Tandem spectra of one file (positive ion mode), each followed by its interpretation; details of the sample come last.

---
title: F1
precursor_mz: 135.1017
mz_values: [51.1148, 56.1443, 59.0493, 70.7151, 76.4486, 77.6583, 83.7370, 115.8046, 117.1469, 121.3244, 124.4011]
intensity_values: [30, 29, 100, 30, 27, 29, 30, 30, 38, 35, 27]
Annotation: Composition C6H15O3+; not identified further. This scan alone may not settle the call. Much of the strong signal is not assigned to this ion. Observed at 717 s. Collision energy 35.

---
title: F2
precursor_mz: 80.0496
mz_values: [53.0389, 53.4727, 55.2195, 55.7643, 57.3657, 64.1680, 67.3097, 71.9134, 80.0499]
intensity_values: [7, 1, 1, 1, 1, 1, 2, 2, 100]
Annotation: Composition C5H6N+; not identified further. This scan alone may not settle the call. Observed at 717 s. Collision energy 35.

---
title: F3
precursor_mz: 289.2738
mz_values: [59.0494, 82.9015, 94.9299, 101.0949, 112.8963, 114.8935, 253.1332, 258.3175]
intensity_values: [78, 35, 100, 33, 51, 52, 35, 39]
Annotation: Tentative composition C17H37O3+. This scan alone may not settle the call. Much of the strong signal is not assigned to this ion. Observed at 718 s. Collision energy 35.

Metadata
Organism or sample type: Vibrio cholerae
MS platform: Thermo Fusion Orbitrap
Strain: N16961 background
Method: hilic pos
Material: bacterial cells
Run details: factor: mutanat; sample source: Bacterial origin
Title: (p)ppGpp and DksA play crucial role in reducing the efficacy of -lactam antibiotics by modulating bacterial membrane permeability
